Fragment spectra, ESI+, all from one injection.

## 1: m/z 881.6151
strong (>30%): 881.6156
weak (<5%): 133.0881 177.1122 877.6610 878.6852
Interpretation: The ion is C44H90NaO15+. This ion alone may not settle the call. RT 10.3 min.

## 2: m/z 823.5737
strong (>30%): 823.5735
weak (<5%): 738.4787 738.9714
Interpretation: Best ion formula, uncertain: C41H84NaO14+. This ion alone may not settle the call. RT 9.9 min.

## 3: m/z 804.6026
strong (>30%): 133.0854 177.1114 471.2362 804.6044 [precursor]
medium (5-30%): 117.0905 [C6H13O2+] 134.0890 197.2249 [C14H29+] 221.1384 265.1610 [C19H21O+] 285.2786 [C18H37O2+] 472.2405 473.2347 787.5748 [C40H83O14+ loss of NH3] 788.5842
Interpretation: The ion is C40H86NO14+. Class: Organooxygen compounds. Confidence 0.96. RT 9.4 min.

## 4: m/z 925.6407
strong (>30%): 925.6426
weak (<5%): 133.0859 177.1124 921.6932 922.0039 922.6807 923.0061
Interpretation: Best ion formula, uncertain: C46H94NaO16+. This ion alone may not settle the call. RT 10.2 min.

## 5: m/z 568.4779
strong (>30%): 133.0861 144.0763 166.0917 177.1116 333.1850 421.2375 551.4487 [C30H63O8+ loss of NH3]
medium (5-30%): 357.3340 375.2069 377.2157 525.2895
Interpretation: Tentatively CCCCCCCCCCCCCCCCOCCOCCOCCOCCOCCOCCOCCO or a related isomer (C30H62O8, [M+NH4]+). Confidence 0.61. RT 10.6 min.
Ranked candidates for C30H62O8 [M+NH4]+: CCCCCCCCCCCCCCCCOCCOCCOCCOCCOCCOCCOCCO 0.61; none of these 0.39

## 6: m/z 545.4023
strong (>30%): 545.4020 [precursor]
weak (<5%): 133.0847 166.0893 177.1110 333.1888 377.2117 [C16H34NaO8+ loss of C12H24]
Interpretation: [M+Na]+ of C28H58O8; probably CCCCCCCCCCCCCCOCCOCCOCCOCCOCCOCCOCCO or a near isomer. Confidence 0.77. RT 9.8 min.
Ranked candidates for C28H58O8 [M+Na]+: CCCCCCCCCCCCCCOCCOCCOCCOCCOCCOCCOCCO 0.77; none of these 0.23

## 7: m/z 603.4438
strong (>30%): 603.4435 [precursor]
weak (<5%): 133.0858 144.0765 166.0905 177.1122 221.1393 311.2944 [C20H39O2+] 333.1881 377.2160 [C16H34NaO8+] 421.2401 [C18H38NaO9+ loss of C13H26]
Interpretation: Likely formula C31H64O9 ([M+Na]+, ion C31H64NaO9+). Confidence 0.77. RT 10.1 min.
Ranked candidates for C31H64O9 [M+Na]+: CCCCCCCCCCCCCCCOCCOCCOCCOCCOCCOCCOCCOCCO 0.28; CCCCCCCCCCCCCOCCOCCOCCOCCOCCOCCOCCOCCOCC 0.16; CCCCCCCCCCCCOCC(C)OCC(C)OCC(C)OCCOCCOCCOCCOCCO 0.04; none of these 0.52

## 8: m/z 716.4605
strong (>30%): 716.4608 [precursor]
weak (<5%): 133.0852 144.0759 166.0892 [C6H16NO2S+] 177.1116 188.1027 221.1406 232.1271 311.2931 [C20H39O2+] 333.1862 377.2137 421.2418 [C20H37O9+] 457.3148 471.3310
Interpretation: Best ion formula, uncertain: C34H70NO12S+. This scan alone may not settle the call. Confidence 0.79. RT 9.9 min.

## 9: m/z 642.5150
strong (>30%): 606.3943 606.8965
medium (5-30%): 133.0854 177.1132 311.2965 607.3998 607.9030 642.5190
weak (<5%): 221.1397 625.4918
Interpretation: Likely formula C33H68O10 ([M+NH4]+, ion C33H72NO10+). Much of the strong signal is not assigned to this ion. RT 10.0 min.

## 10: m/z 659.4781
strong (>30%): 133.0855 144.0760 166.0892 177.1117 221.1381 377.2137
medium (5-30%): 155.0997 188.1027 210.1161 289.1611 333.1889 419.2221 [C18H36NaO9+] 421.2395 657.3649
Interpretation: Tentatively CCCCCCCCCCCCCCCCCC(=O)OCCOCCOCCOCCOCCOCCOCCOCCO or a related isomer (C34H68O10, [M+Na]+). This scan alone may not settle the call. Confidence 0.53. RT 10.8 min.
Ranked candidates for C34H68O10 [M+Na]+: CCCCCCCCCCCCCCCCCC(=O)OCCOCCOCCOCCOCCOCCOCCOCCO 0.53; none of these 0.47

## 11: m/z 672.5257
strong (>30%): 133.0862 177.1119 655.4987 [C34H71O11+ loss of NH3] 672.5266 [precursor]
medium (5-30%): 117.0906 [C6H13O2+] 131.0699 [C6H11O3+] 134.0888 197.2246 [C14H29+] 221.1378 285.2786 [C18H37O2+] 286.2795 329.3034 [C20H41O3+] 459.2759 [C20H43O11+] 656.5020
Interpretation: Tentatively CCCCCCCCCCCCCCOCCOCCOCCOCCOCCOCCOCCOCCOCCOCCO or a related isomer (C34H70O11, [M+NH4]+). Class: Organooxygen compounds. Confidence 0.51. RT 9.5 min.
Ranked candidates for C34H70O11 [M+NH4]+: CCCCCCCCCCCCCCOCCOCCOCCOCCOCCOCCOCCOCCOCCOCCO 0.51; none of these 0.49

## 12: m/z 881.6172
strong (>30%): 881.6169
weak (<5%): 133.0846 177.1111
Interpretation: Tentatively CCCCCCCCCCCCCCCCOCCOCCOCCOCCOCCOCCOCCOCCOCCOCCOCCOCCOCCOCCO or a related isomer (C44H90O15, [M+Na]+). This ion alone may not settle the call. Confidence 0.50. RT 10.3 min.

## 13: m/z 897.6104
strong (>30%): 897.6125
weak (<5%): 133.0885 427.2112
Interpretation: Best ion formula, uncertain: C44H90NaO16+. This ion alone may not settle the call. RT 9.3 min.

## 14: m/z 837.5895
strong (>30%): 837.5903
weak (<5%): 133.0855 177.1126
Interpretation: Likely formula C42H86O14 ([M+Na]+, ion C42H86NaO14+). This ion alone may not settle the call. Confidence 0.76. RT 10.3 min.

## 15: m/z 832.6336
strong (>30%): 133.0857 177.1113 832.6315 [precursor]
medium (5-30%): 134.0885 161.1174 [C8H17O3+] 169.1971 221.1376 265.1630 [C12H25O6+] 269.2820 [C18H37O+] 309.1903 [C14H29O7+] 313.3075 [C20H41O2+] 357.3357 [C22H45O3+] 815.6049 [C42H87O14+ loss of NH3] 816.6090 [C41H86NO14+ loss of CH4]
Interpretation: Likely formula C42H86O14 ([M+NH4]+, ion C42H90NO14+). Confidence 0.81. RT 10.3 min.
Ranked candidates for C42H86O14 [M+NH4]+: CCCCCCCCCCCCCCCCOCCOCCOCCOCCOCCOCCOCCOCCOCCOCCOCCOCCOCCO 0.26; none of these 0.74

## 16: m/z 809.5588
strong (>30%): 809.5602 [precursor]
weak (<5%): 403.2307 471.2377 [C20H39O12+]
Interpretation: Likely formula C40H82O14 ([M+Na]+, ion C40H82NaO14+). Class: Organooxygen compounds. This ion alone may not settle the call. Confidence 0.89. RT 9.5 min.

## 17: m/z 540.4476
strong (>30%): 133.0856 177.1119 327.2027 [C14H31O8+] 457.3482
medium (5-30%): 134.0901 178.1148 197.2267 [C14H29+] 221.1383 239.1499 [C10H23O6+] 285.2799 [C18H37O2+] 458.3532 459.3598 523.4183 [C28H59O8+ loss of NH3] 524.4263
Interpretation: Likely formula C28H58O8 ([M+NH4]+, ion C28H62NO8+). Class: Organooxygen compounds. This scan alone may not settle the call. Confidence 0.84. RT 9.6 min.
Ranked candidates for C28H58O8 [M+NH4]+: CCCCCCCCCCCCCCOCCOCCOCCOCCOCCOCCOCCO 0.36; none of these 0.64

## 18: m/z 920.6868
strong (>30%): 133.0858 177.1123 920.6896 [precursor]
medium (5-30%): 117.0903 [C6H13O2+] 131.0700 [C6H11O3+] 134.0892 155.1795 [C11H23+] 175.0962 [C8H15O4+] 221.1374 225.2586 [C16H33+] 313.3099 [C20H41O2+] 357.3351 [C22H45O3+] 903.6621 [C46H95O16+ loss of NH3] 904.6606 [C45H94NO16+ loss of CH4]
Interpretation: Likely formula C46H94O16 ([M+NH4]+, ion C46H98NO16+). Confidence 0.83. RT 10.3 min.
Ranked candidates for C46H94O16 [M+NH4]+: CCCCCCCCCCCCCCCCOCCOCCOCCOCCOCCOCCOCCOCCOCCOCCOCCOCCOCCOCCOCCO 0.22; none of these 0.78

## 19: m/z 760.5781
strong (>30%): 133.0855 177.1119 760.5766 [precursor]
medium (5-30%): 117.0901 [C6H13O2+] 127.1485 [C9H19+] 184.0743 [C12H10NO+] 197.2260 [C14H29+] 221.1370 285.2775 [C18H37O2+] 329.3039 [C20H41O3+] 369.2971 [C22H41O4+] 547.3326 [C24H51O13+] 743.5517 [C38H79O13+ loss of NH3] 744.5554
Interpretation: Tentatively CCCCCCCCCCCCCCOCCOCCOCCOCCOCCOCCOCCOCCOCCOCCOCCOCCO or a related isomer (C38H78O13, [M+NH4]+). Class: Organooxygen compounds. Confidence 0.51. RT 9.4 min.
Ranked candidates for C38H78O13 [M+NH4]+: CCCCCCCCCCCCCCOCCOCCOCCOCCOCCOCCOCCOCCOCCOCCOCCOCCO 0.38; none of these 0.62

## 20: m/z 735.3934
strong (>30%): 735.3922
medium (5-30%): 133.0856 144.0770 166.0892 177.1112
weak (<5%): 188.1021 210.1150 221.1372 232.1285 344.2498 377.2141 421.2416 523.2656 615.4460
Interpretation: Ranked ion formulas (unconfirmed): C43H61O6P2+, score 0.11. RT 9.8 min.

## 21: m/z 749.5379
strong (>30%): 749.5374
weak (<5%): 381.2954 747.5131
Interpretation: The ion is C38H78NaO12+. This ion alone may not settle the call. RT 10.4 min.

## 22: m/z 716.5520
strong (>30%): 133.0857 177.1128 285.2786 [C18H37O2+] 699.5214 [C36H75O12+ loss of NH3] 716.5507 [precursor]
medium (5-30%): 117.0904 [C6H13O2+] 134.0874 161.1156 [C8H17O3+] 197.2238 221.1386 241.2525 [C16H33O+] 265.1660 [C12H25O6+] 329.3040 [C20H41O3+] 700.5241
Interpretation: Likely formula C36H74O12 ([M+NH4]+, ion C36H78NO12+). Class: Organooxygen compounds. Confidence 0.87. RT 9.5 min.
Ranked candidates for C36H74O12 [M+NH4]+: CCCCCCCCCCCCCCOCCOCCOCCOCCOCCOCCOCCOCCOCCOCCOCCO 0.43; none of these 0.57

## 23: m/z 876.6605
strong (>30%): 133.0853 177.1118 313.3084 [C20H41O2+] 876.6603 [precursor]
medium (5-30%): 117.0904 [C6H13O2+] 131.0694 [C6H11O3+] 175.0973 [C8H15O4+] 221.1389 265.1626 [C12H25O6+] 269.2810 [C18H37O+] 309.1887 [C14H29O7+] 353.2142 357.3359 [C22H45O3+] 859.6335 [C44H91O15+ loss of NH3]
Interpretation: Tentatively CCCCCCCCCCCCCCCCOCCOCCOCCOCCOCCOCCOCCOCCOCCOCCOCCOCCOCCOCCO or a related isomer (C44H90O15, [M+NH4]+). Confidence 0.51. RT 10.3 min.
Ranked candidates for C44H90O15 [M+NH4]+: CCCCCCCCCCCCCCCCOCCOCCOCCOCCOCCOCCOCCOCCOCCOCCOCCOCCOCCOCCO 0.33; none of these 0.67

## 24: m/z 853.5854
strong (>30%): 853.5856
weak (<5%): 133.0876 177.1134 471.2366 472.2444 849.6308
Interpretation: Best ion formula, uncertain: C42H86NaO15+. This ion alone may not settle the call. RT 9.4 min.

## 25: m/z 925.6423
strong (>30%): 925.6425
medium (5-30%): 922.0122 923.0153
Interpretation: Best ion formula, uncertain: C46H94NaO16+. This ion alone may not settle the call. RT 10.3 min.

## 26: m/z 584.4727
strong (>30%): 133.0857 177.1117
medium (5-30%): 127.1456 134.0894 197.2249 [C14H29+] 221.1383 241.2508 [C16H33O+] 285.2781 [C18H37O2+] 304.2600 327.1989 [C14H31O8+] 329.3046 371.2250 [C16H35O9+] 567.4434 [C30H63O9+ loss of NH3] 584.4723 [precursor]
Interpretation: Tentatively CCCCCCCCCCCCCCOCCOCCOCCOCCOCCOCCOCCOCCO or a related isomer (C30H62O9, [M+NH4]+). Class: Organooxygen compounds. Confidence 0.52. RT 9.6 min.
Ranked candidates for C30H62O9 [M+NH4]+: CCCCCCCCCCCCCCOCCOCCOCCOCCOCCOCCOCCOCCO 0.52; none of these 0.48

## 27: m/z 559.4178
strong (>30%): 559.4184 [precursor]
weak (<5%): 133.0853 144.0760 166.0908 177.1115 188.1035 221.1371 289.1622 333.1890 377.2169 [C16H34NaO8+ loss of C13H26] 421.2406 441.3190 [C23H46NaO6+ loss of C6H14O2] 463.2527 525.2880
Interpretation: Likely formula C29H60O8 ([M+Na]+, ion C29H60NaO8+). Confidence 0.72. RT 10.1 min.
Ranked candidates for C29H60O8 [M+Na]+: CCCCCCCCCCCCCOCCOCCOCCOCCOCCOCCOCCOCC 0.36; CCCCCCCCCCCCCCCOCCOCCOCCOCCOCCOCCOCCO 0.15; CCCCCCCCCCCCOCCOCCOCCOCCOCCCCCOCCOCCO 0.04; none of these 0.45

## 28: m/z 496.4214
strong (>30%): 133.0860 177.1119 283.1756 [C12H27O7+] 479.3918 [C26H55O7+ loss of NH3]
medium (5-30%): 141.1623 [C10H21+] 151.0940 195.1228 [C8H19O5+] 197.2255 [C14H29+] 221.1395 239.1493 [C10H23O6+] 284.1769 285.2777 413.3242 480.3998
Interpretation: Likely formula C26H54O7 ([M+NH4]+, ion C26H58NO7+). Class: Organooxygen compounds. This scan alone may not settle the call. Confidence 0.90. RT 9.7 min.
Ranked candidates for C26H54O7 [M+NH4]+: 3,6,9,12,15,18-Hexaoxadotriacontan-1-ol, CCCCCCCCCCCCCCOCCOCCOCCOCCOCCOCCO 0.42; none of these 0.58

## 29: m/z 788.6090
strong (>30%): 133.0860 177.1121 788.6068 [precursor]
medium (5-30%): 117.0916 [C6H13O2+] 178.1152 184.0736 221.1388 225.2553 [C16H33+] 265.1650 [C12H25O6+] 313.3094 [C20H41O2+] 357.3355 [C22H45O3+] 547.3277 [C24H51O13+] 771.5778 [C40H83O13+ loss of NH3] 772.5839
Interpretation: Tentatively CCCCCCCCCCCCCCCCOCCOCCOCCOCCOCCOCCOCCOCCOCCOCCOCCOCCO or a related isomer (C40H82O13, [M+NH4]+). Class: Organooxygen compounds. Confidence 0.51. RT 10.3 min.
Ranked candidates for C40H82O13 [M+NH4]+: CCCCCCCCCCCCCCCCOCCOCCOCCOCCOCCOCCOCCOCCOCCOCCOCCOCCO 0.51; CCCCCCCCC(CCCCCC)COCCOCCOCCOCCOCCOCCOCCOCCOCCOCCOCCOCCO 0.04; none of these 0.45

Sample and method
Source given for the study: Homo sapiens
Mass spectrometer: maXis
Sample metadata: material: child mattress dust; health: no asthma
Study: Mattress Dust
